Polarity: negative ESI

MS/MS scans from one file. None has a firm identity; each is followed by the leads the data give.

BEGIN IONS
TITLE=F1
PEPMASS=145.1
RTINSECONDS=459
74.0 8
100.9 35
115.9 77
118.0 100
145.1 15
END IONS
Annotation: Ion formula probably C6H9O4-. This scan alone may not settle the call.

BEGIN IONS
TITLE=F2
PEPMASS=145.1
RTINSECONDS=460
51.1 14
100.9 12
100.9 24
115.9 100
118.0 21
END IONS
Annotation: Likely inorganic or metal-containing ion. Confidence 0.80.

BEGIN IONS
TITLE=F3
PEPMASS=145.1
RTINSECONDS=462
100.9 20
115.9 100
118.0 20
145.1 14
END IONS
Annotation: Likely inorganic or metal-containing ion. Confidence 0.80.

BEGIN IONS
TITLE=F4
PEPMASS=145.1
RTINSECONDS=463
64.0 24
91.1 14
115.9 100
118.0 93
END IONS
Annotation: Ion formula probably C6H9O4-. This scan alone may not settle the call.

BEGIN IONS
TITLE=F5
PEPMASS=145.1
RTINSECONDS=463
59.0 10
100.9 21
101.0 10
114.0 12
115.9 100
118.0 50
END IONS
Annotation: Likely inorganic or metal-containing ion. Confidence 0.80.

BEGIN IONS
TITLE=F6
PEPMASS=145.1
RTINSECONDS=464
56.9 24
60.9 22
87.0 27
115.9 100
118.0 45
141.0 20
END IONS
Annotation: Ion formula probably C6H9O4-. This scan alone may not settle the call.

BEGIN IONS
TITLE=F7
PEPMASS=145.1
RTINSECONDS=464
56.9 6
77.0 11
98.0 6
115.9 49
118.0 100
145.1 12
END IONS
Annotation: Ion formula probably C6H9O4-. This scan alone may not settle the call.

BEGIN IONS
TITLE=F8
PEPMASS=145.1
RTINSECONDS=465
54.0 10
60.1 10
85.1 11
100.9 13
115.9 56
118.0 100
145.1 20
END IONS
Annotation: Likely inorganic or metal-containing ion. Confidence 0.80.

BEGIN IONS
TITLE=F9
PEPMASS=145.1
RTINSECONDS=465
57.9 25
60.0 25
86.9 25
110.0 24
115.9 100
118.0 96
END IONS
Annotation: Ion formula probably C6H9O4-. This scan alone may not settle the call.

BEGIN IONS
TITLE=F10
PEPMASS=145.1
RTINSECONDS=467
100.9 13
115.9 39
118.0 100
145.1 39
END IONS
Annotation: Ion formula probably C7H5N4-. This scan alone may not settle the call.

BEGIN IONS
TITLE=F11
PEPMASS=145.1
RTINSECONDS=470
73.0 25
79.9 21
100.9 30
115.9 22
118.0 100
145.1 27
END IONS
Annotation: Ion formula probably C7H5N4-. This scan alone may not settle the call.

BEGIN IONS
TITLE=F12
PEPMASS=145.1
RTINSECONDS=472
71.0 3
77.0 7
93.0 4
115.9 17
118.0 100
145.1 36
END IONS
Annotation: Ion formula probably C7H5N4-. This scan alone may not settle the call.

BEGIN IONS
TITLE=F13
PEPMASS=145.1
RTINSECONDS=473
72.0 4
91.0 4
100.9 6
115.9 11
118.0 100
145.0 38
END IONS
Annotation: Ion formula probably C7H5N4-. This scan alone may not settle the call.

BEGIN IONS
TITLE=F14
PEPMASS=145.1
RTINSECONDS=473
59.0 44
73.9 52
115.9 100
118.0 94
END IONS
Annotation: Ion formula probably C7H5N4-. This scan alone may not settle the call.

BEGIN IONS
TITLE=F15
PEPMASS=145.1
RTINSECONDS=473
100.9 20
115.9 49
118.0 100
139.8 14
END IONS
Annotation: Ion formula probably C7H5N4-. This scan alone may not settle the call.

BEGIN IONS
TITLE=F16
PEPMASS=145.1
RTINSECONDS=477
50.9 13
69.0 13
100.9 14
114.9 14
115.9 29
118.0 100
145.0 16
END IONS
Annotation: Ion formula probably C7H5N4-. This scan alone may not settle the call.
